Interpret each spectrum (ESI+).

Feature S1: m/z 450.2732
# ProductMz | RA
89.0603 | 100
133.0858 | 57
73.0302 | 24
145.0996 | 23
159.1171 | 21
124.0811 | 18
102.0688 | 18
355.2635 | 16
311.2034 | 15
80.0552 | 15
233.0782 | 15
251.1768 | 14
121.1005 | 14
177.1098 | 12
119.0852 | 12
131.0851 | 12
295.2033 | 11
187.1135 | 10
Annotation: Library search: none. Formula: undetermined. Low-mass fragments fit 89.0603 C4H9O2+, 73.0302 C3H5O2+. Retention 3.8 min.

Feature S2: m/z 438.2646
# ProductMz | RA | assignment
281.2240 | 100 | C21H29+ (C3H11NO4S lost)
435.2299 | 49 | 
299.2371 | 42 | 
159.1168 | 34 | C12H15+
133.0987 | 27 | 
436.2392 | 26 | 
149.1310 | 25 | C11H17+
147.1163 | 25 | C11H15+
157.1004 | 23 | C12H13+
135.1180 | 22 | C10H15+
145.1015 | 22 | C11H13+
213.1638 | 21 | C16H21+
420.2524 | 20 | C24H38NO3S+ (H2O lost)
173.1322 | 19 | C13H17+
171.1153 | 17 | C13H15+
282.2295 | 17 | 
185.1316 | 17 | C14H17+
151.1095 | 16 | 
Annotation: Likely formula C24H39NO4S ([M+H]+, ion C24H40NO4S+). Likely class: Steroids and steroid derivatives. Estimated probability 0.81. Retention 4.1 min.

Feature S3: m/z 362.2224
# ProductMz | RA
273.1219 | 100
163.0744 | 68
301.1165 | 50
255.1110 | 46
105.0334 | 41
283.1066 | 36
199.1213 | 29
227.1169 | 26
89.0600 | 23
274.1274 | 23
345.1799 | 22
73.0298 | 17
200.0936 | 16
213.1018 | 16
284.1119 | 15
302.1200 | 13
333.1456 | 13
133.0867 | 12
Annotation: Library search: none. Formula: undetermined. Low-mass fragments fit 89.0600 C4H9O2+, 73.0298 C3H5O2+. Retention 3.6 min.

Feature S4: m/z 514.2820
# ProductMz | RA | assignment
353.2462 | 100 | 
267.1185 | 73 | 
325.2502 | 62 | C23H33O+ (C3H11NO6S lost)
307.2410 | 60 | 
305.1346 | 50 | C17H21O5+
496.2692 | 49 | C26H42NO6S+ (H2O lost)
126.0214 | 39 | C2H8NO3S+
335.2343 | 38 | C24H31O+ (C2H13NO6S lost)
133.1003 | 37 | C10H13+
371.2583 | 34 | 
199.1472 | 32 | C15H19+
478.2565 | 30 | C26H40NO5S+ (2 H2O lost)
191.1427 | 29 | C13H19O+
245.1534 | 28 | C16H21O2+
147.0799 | 25 | C10H11O+
137.0950 | 25 | C9H13O+
326.2557 | 25 | 
243.1341 | 25 | 
Annotation: Tentatively CC(CCC(=O)NCCS(=O)(=O)O)C1CCC2C3C(O)CC4CC(O)CCC4(C)C3CC(=O)C12C or a related isomer (C26H43NO7S, [M+H]+). Likely class: Steroids and steroid derivatives. Estimated probability 0.63. Retention 3.8 min.
Candidates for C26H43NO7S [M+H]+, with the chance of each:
  CC(CCC(=O)NCCS(=O)(=O)O)C1CCC2C3C(O)CC4CC(O)CCC4(C)C3CC(=O)C12C 40%
  none of these 60%

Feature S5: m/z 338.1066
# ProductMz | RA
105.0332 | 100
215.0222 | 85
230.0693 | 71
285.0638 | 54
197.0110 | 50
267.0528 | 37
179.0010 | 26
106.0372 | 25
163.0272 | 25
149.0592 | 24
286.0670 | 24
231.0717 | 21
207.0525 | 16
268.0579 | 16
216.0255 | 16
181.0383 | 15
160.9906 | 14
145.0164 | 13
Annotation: Best ion formula, uncertain: C18H18NaO5+. What was isolated is the M+1 isotope of that ion. Retention 3.7 min.

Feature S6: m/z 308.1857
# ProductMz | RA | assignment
147.0806 | 100 | C10H11O+ (C7H15NO3 lost)
85.0285 | 69 | C4H5O2+
165.0892 | 31 | C10H13O2+ (C7H13NO2 lost)
156.0749 | 23 | 
123.0438 | 19 | C7H7O2+ (C10H19NO2 lost)
308.1845 | 17 | C17H26NO4+ precursor
249.1085 | 15 | 
108.0440 | 15 | C6H6NO+
148.0833 | 13 | 
156.0111 | 12 | 
144.1018 | 11 | C7H14NO2+ (C10H12O2 lost)
107.0862 | 11 | C8H11+
259.0853 | 10 | 
306.1393 | 10 | 
149.0975 | 10 | C10H13O+ (C7H13NO3 lost)
145.1011 | 9 | C11H13+ (C6H13NO4 lost)
306.2034 | 9 | 
125.0591 | 8 | C7H9O2+ (C10H17NO2 lost)
Annotation: Best ion formula, uncertain: C17H26NO4+. A better scan would help confirm this. Estimated probability 0.75. Retention 4.0 min.

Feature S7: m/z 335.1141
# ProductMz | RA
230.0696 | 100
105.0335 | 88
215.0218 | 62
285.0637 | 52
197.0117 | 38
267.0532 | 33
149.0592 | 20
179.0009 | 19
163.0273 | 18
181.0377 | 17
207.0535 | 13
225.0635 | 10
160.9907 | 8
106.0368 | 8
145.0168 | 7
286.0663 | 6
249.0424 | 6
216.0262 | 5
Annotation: Likely metal adduct ion. Estimated probability 0.66. Retention 3.7 min.

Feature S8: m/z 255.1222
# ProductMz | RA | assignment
149.0587 | 100 | C9H9O2+ (C4H10O3 lost)
105.0336 | 72 | C7H5O+ benzoyl
121.0280 | 23 | C7H5O2+ (C6H14O3 lost)
150.0623 | 15 | 
155.1068 | 13 | C9H15O2+ (C4H4O3 lost)
109.1015 | 13 | C8H13+ (C5H6O5 lost)
105.0691 | 12 | C8H9+ (C5H10O5 lost)
151.0761 | 11 | C9H11O2+ (C4H8O3 lost)
141.0906 | 11 | C8H13O2+ (C5H6O3 lost)
95.0854 | 9 | C7H11+ (C6H8O5 lost)
147.1165 | 6 | C11H15+ (C2H4O5 lost)
222.1564 | 6 | 
79.0529 | 6 | C6H7+ (C7H12O5 lost)
133.1001 | 6 | C10H13+ (C3H6O5 lost)
147.0786 | 5 | C10H11O+ (C3H8O4 lost)
109.0661 | 5 | C7H9O+ (C6H10O4 lost)
Annotation: [M+H]+ of C13H18O5, probably 2-[2-(2-hydroxyethoxy)ethoxy]ethyl benzoate, O=C(OCCOCCOCCO)c1ccccc1. Likely class: Benzene and substituted derivatives. Estimated probability 0.75. Retention 3.9 min.
Candidates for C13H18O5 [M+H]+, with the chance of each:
  2-[2-(2-hydroxyethoxy)ethoxy]ethyl benzoate, O=C(OCCOCCOCCO)c1ccccc1 75%
  none of these 25%

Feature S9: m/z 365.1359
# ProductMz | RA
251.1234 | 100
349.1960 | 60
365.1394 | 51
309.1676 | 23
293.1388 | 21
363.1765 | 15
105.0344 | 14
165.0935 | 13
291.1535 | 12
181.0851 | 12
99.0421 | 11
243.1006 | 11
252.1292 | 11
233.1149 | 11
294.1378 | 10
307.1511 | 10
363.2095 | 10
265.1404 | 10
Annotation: The ion is C20H22NaO5+. Another ion of the same compound would help confirm this. Retention 3.8 min.

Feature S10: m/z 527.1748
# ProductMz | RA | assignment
181.0488 | 100 | C9H9O4+
185.0806 | 22 | C9H13O4+
182.0522 | 10 | 
153.0541 | 9 | C8H9O3+
325.0910 | 5 | C15H17O8+
199.0600 | 5 | C9H11O5+
155.0689 | 4 | 
154.0606 | 3 | 
343.1012 | 2 | 
140.0461 | 2 | 
186.0831 | 2 | 
183.0536 | 1 | 
326.0977 | 1 | 
Annotation: Tentatively COc1cc(C(=O)OCC2OC(Oc3cc(OC)c(OC)c(OC)c3)C(O)C(O)C2O)cc(OC)c1O or a related isomer (C24H30O13, [M+H]+). Likely class: Tannins. Estimated probability 0.53. Retention 3.8 min.
Candidates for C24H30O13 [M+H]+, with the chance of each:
  COc1cc(C(=O)OCC2OC(Oc3cc(OC)c(OC)c(OC)c3)C(O)C(O)C2O)cc(OC)c1O 12%
  COc1cc(OC)c(OC2OC(COC(=O)c3cc(OC)c(O)c(OC)c3)C(O)C(O)C2O)c(OC)c1 (in silico) 4%
  none of these 84%

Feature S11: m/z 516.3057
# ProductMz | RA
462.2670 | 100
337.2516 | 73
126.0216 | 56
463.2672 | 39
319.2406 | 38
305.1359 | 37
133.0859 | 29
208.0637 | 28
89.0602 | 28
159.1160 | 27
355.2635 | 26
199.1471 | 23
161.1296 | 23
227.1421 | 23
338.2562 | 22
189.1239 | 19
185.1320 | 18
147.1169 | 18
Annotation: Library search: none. Formula: undetermined. Low-mass fragments fit 89.0602 C4H9O2+. Retention 4.0 min.

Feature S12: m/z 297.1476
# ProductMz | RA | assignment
237.0901 | 100 | C16H13O2+ (C3H8O lost)
211.0744 | 72 | C14H11O2+ (C5H10O lost)
223.0742 | 71 | C15H11O2+ (C4H10O lost)
279.1372 | 47 | C19H19O2+ (H2O lost)
199.0751 | 44 | C13H11O2+ (C6H10O lost)
219.0799 | 43 | C16H11O+ (C3H10O2 lost)
195.0792 | 29 | C14H11O+ (C5H10O2 lost)
238.0941 | 25 | 
297.1461 | 21 | C19H21O3+ precursor
251.1060 | 21 | C17H15O2+ (C2H6O lost)
261.1246 | 18 | C19H17O+ (2 H2O lost)
233.0949 | 17 | C17H13O+ (C2H8O2 lost)
225.0889 | 16 | C15H13O2+ (C4H8O lost)
224.0796 | 16 | 
215.0204 | 15 | 
194.0709 | 15 | 
183.0793 | 14 | C13H11O+ (C6H10O2 lost)
250.0968 | 14 | 
Annotation: Likely formula C19H20O3 ([M+H]+, ion C19H21O3+). Estimated probability 0.87. Retention 3.8 min.

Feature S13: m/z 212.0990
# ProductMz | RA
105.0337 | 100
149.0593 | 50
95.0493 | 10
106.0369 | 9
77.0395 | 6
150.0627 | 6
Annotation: [M+H]+ of C11H14O4, probably 2-(2-Hydroxyethoxy)ethyl benzoate, O=C(OCCOCCO)c1ccccc1. Likely class: Benzene and substituted derivatives. What was isolated is the M+1 isotope of that ion. Estimated probability 0.71. Retention 3.7 min.

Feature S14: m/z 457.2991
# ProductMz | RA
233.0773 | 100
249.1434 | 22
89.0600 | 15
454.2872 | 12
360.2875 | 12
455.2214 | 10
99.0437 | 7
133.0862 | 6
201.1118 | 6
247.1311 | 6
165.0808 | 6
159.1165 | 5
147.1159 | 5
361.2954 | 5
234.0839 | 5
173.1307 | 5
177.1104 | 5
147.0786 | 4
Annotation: The ion is C21H45O10+. A better scan would help confirm this. Some main peaks are unassigned, so the spectrum may be mixed. Retention 4.0 min.

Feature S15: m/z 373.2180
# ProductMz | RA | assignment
135.1165 | 100 | C10H15+
109.1008 | 73 | C8H13+
193.1581 | 71 | C13H21O+ (C6H12O6 lost)
211.1686 | 66 | C13H23O2+ (C6H10O5 lost)
175.1477 | 40 | C13H19+ (C6H14O7 lost)
137.0957 | 30 | C9H13O+
151.1473 | 24 | C11H19+
133.1006 | 20 | C10H13+
89.0600 | 19 | C4H9O2+
151.1113 | 18 | C10H15O+
107.0851 | 16 | C8H11+
123.0801 | 15 | C8H11O+
119.0848 | 15 | C9H11+
95.0853 | 13 | C7H11+
194.1610 | 11 | 
121.1009 | 10 | C9H13+
149.1317 | 9 | C11H17+
212.1721 | 9 | 
Annotation: Likely formula C19H32O7 ([M+H]+, ion C19H33O7+). Likely class: Fatty Acyls. Estimated probability 0.97. Retention 3.6 min.
Candidates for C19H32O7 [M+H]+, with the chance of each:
  CC1=CC(=O)CC(C)(C)C1CCC(C)OC1OC(CO)C(O)C(O)C1O 12%
  none of these 88%

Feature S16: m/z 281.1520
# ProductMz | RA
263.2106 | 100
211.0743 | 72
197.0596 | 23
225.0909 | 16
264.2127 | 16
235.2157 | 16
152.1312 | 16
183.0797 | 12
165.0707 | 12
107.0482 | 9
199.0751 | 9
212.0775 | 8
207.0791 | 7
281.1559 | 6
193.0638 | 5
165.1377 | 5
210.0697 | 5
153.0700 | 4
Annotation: The ion is C19H21O2+. A better scan would help confirm this. Retention 4.1 min.

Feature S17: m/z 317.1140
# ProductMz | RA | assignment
149.0593 | 100 | C9H9O2+ (C6H13ClO3 lost)
105.0329 | 33 | C7H5O+
107.0489 | 14 | C7H7O+
150.0626 | 11 | 
98.9756 | 6 | 
177.0071 | 4 | 
219.0178 | 3 | 
201.0075 | 3 | 
116.9861 | 3 | 
106.0370 | 3 | 
158.9953 | 3 | 
283.2394 | 3 | 
315.1741 | 2 | 
147.1165 | 2 | 
267.0895 | 2 | 
159.1169 | 2 | 
195.0157 | 2 | 
161.1322 | 2 | 
Annotation: Likely formula C15H21ClO5 ([M+H]+, ion C15H22ClO5+). Estimated probability 0.84. Retention 4.1 min.
Candidates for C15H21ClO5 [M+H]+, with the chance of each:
  2-[2-[2-(2-chloroethoxy)ethoxy]ethoxy]ethyl benzoate, O=C(OCCOCCOCCOCCCl)c1ccccc1 (in silico) 13%
  none of these 87%

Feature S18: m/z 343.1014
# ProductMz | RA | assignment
181.0489 | 100 | C9H9O4+ (C6H10O5 lost)
105.0334 | 95 | C7H5O+
163.0748 | 74 | C10H11O2+ (C5H8O7 lost)
149.0591 | 19 | C9H9O2+ (C6H10O7 lost)
283.0265 | 18 | 
140.0464 | 15 | 
182.0522 | 9 | 
238.9996 | 9 | 
107.0484 | 8 | C7H7O+
153.0544 | 8 | C8H9O3+ (C7H10O6 lost)
106.0351 | 8 | 
137.0589 | 7 | C8H9O2+
164.0797 | 6 | 
197.0095 | 5 | C8H5O6+ (C7H14O3 lost)
125.0597 | 5 | C7H9O2+
155.0697 | 5 | C8H11O3+ (C7H8O6 lost)
135.0833 | 5 | 
163.0280 | 5 | 
Annotation: Tentatively COc1cc(C(=O)OCC2OC(O)C(O)C(O)C2O)cc(OC)c1O or a related isomer (C15H20O10, [M+H-H2O]+). A better scan would help confirm this. Estimated probability 0.50. Retention 3.7 min.
Candidates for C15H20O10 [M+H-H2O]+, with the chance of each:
  COc1cc(C(=O)OCC2OC(O)C(O)C(O)C2O)cc(OC)c1O 24%
  Benzoic acid + 1O, 2MeO, O-Hex, COc1cc(C(=O)OC2OC(CO)C(O)C(O)C2O)cc(OC)c1O 7%
  COc1cc(C(=O)OC2C(O)OC(CO)C(O)C2O)cc(OC)c1O 4%
  COc1cc(C(=O)OC2C(O)C(O)OC(CO)C2O)cc(OC)c1O (in silico) 3%
  none of these 62%

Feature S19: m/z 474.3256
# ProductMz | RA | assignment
89.0604 | 100 | C4H9O2+
133.0852 | 75 | C6H13O3+
249.1449 | 65 | 
131.1059 | 56 | C7H15O2+
177.1123 | 52 | C8H17O4+
265.1405 | 50 | 
233.0777 | 33 | 
125.0966 | 32 | C8H13O+
346.1817 | 30 | 
149.0942 | 26 | C10H13O+
151.0760 | 23 | C9H11O2+
189.0902 | 21 | C12H13O2+
471.2296 | 20 | 
87.0815 | 20 | C5H11O+
159.1154 | 20 | C12H15+
267.1641 | 20 | 
183.1166 | 19 | C14H15+
96.0503 | 17 | 
Annotation: Likely formula C21H44O10 ([M+NH4]+, ion C21H48NO10+). Likely class: Organooxygen compounds. A better scan would help confirm this. Estimated probability 0.92. Retention 3.9 min.
Candidates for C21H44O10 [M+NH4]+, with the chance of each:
  CCCOCCOCCOCCOCCOCCOCCOCCOCCOCCO 28%
  CC(C)OCCOCCOCCOCCOCCOCCOCCOCCOCCO 19%
  CCCC(O)COCCOCCOCCOCCOCCOCCOCCOCCO 3%
  none of these 50%

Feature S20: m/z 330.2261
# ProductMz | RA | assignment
149.0590 | 100 | C9H9O2+ (C8H23NO3 lost)
209.1164 | 46 | 
105.0327 | 22 | C7H5O+
125.0592 | 17 | C7H9O2+
127.1110 | 11 | C8H15O+
163.1105 | 8 | C11H15O+ (C6H17NO4 lost)
181.1215 | 8 | C11H17O2+ (C6H15NO3 lost)
295.1887 | 7 | C17H27O4+ (H2O + NH3 lost)
210.1205 | 7 | 
191.1056 | 7 | 
150.0632 | 7 | 
155.1055 | 5 | C9H15O2+ (C8H17NO3 lost)
121.1003 | 4 | C9H13+
277.1783 | 4 | C17H25O3+ (2 H2O + NH3 lost)
107.0847 | 3 | 
135.1176 | 3 | 
173.0971 | 3 | 
149.0958 | 3 | 
Annotation: Likely formula C17H28O5 ([M+NH4]+, ion C17H32NO5+). A better scan would help confirm this. Estimated probability 0.76. Retention 4.3 min.

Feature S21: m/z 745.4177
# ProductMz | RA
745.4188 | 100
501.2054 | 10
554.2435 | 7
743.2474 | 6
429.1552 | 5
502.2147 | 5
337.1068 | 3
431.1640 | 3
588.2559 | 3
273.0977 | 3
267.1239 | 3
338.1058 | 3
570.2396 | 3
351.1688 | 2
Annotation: Best ion formula, uncertain: C32H66NaO17+. Another ion of the same compound would help confirm this. Retention 3.6 min.

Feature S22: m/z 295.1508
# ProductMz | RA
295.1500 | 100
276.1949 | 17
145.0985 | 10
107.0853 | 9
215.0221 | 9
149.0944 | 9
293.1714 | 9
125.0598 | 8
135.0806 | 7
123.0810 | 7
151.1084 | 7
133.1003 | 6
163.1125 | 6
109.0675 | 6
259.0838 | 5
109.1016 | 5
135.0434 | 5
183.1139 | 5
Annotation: Best ion formula, uncertain: C16H23O5+. Retention 4.0 min.

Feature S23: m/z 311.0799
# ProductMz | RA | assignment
156.0764 | 100 | C6H10N3O2+ (C6H5NO2S lost)
156.0110 | 42 | C6H6NO2S+ (C6H9N3O2 lost)
108.0441 | 38 | C6H6NO+
92.0495 | 23 | C6H6N+
311.0799 | 19 | C12H15N4O4S+ precursor
245.1024 | 12 | C12H13N4O2+ (H2O2S lost)
154.0607 | 11 | C6H8N3O2+ (C6H7NO2S lost)
155.0683 | 9 | 
218.0221 | 8 | C6H8N3O4S+ (C6H7N lost)
173.0576 | 8 | 
157.0790 | 6 | 
230.0788 | 4 | 
127.0494 | 4 | 
141.0527 | 4 | 
110.0602 | 3 | 
125.0578 | 3 | 
109.0471 | 3 | 
157.0140 | 3 | 
Annotation: [M+H]+ of C12H14N4O4S, probably Sulfadimethoxine, COc1cc(NS(=O)(=O)c2ccc(N)cc2)nc(OC)n1. Likely class: Benzene and substituted derivatives. Estimated probability 0.79. Retention 3.9 min.
Candidates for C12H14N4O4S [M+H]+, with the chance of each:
  Sulfadimethoxine, COc1cc(NS(=O)(=O)c2ccc(N)cc2)nc(OC)n1 79%
  sulphamoprine, COc1cc(OC)nc(NS(=O)(=O)c2ccc(N)cc2)n1 9%
  Sulfadoxine, COc1ncnc(NS(=O)(=O)c2ccc(N)cc2)c1OC 5%
  none of these 7%

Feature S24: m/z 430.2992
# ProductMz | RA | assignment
89.0594 | 100 | C4H9O2+
133.0855 | 66 | C6H13O3+
131.1057 | 40 | C7H15O2+
177.1110 | 26 | C8H17O4+
209.1152 | 25 | C12H17O3+
233.0795 | 22 | 
87.0814 | 22 | C5H11O+
297.2205 | 19 | 
255.2073 | 18 | 
107.0861 | 17 | C8H11+
163.1132 | 17 | C11H15O+
175.1299 | 17 | 
153.0905 | 17 | C9H13O2+
121.1002 | 16 | C9H13+
413.2712 | 16 | C19H41O9+ (NH3 lost)
109.0662 | 16 | C7H9O+
137.0585 | 14 | C8H9O2+
123.0824 | 14 | 
Annotation: Likely formula C19H40O9 ([M+NH4]+, ion C19H44NO9+). Likely class: Organooxygen compounds. A better scan would help confirm this. Estimated probability 0.88. Retention 3.8 min.
Candidates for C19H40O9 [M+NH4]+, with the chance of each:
  CC(CO)OCC(C)OCC(C)OCCOCCOCCOCCOCCO (in silico) 12%
  CCCOCCOCCOCCOCCOCCOCCOCCOCCO 5%
  CC(C)OCCOCCOCCOCCOCCOCCOCCOCCO 3%
  none of these 80%

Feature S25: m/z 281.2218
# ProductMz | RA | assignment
107.0493 | 100 | C7H7O+ (C9H22N2O lost)
263.2104 | 69 | C16H27N2O+ (H2O lost)
281.2221 | 53 | C16H29N2O2+ precursor
235.2145 | 16 | C15H27N2+ (CH2O2 lost)
264.2179 | 15 | 
147.0806 | 14 | C10H11O+ (C6H18N2O lost)
152.1285 | 13 | 
105.0395 | 12 | 
108.0528 | 11 | 
211.0767 | 10 | 
157.0986 | 9 | C7H13N2O2+ (C9H16 lost)
147.0432 | 8 | C9H7O2+ (C7H22N2 lost)
133.0620 | 8 | 
133.1020 | 7 | C10H13+ (C6H16N2O2 lost)
135.0804 | 7 | C9H11O+ (C7H18N2O lost)
171.1165 | 6 | C13H15+ (C3H14N2O2 lost)
149.0984 | 6 | 
121.1035 | 6 | 
Annotation: Likely formula C16H28N2O2 ([M+H]+, ion C16H29N2O2+). A better scan would help confirm this. Estimated probability 0.92. Retention 4.2 min.

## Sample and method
Sample origin: Homo sapiens
Acquired on: maXis
Preparation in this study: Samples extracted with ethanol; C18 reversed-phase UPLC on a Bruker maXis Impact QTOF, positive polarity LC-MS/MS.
Clinical group: healthy late preterm infant
Material: feces
Method: C18 RP-UPLC maXis Impact positive mode
Keywords: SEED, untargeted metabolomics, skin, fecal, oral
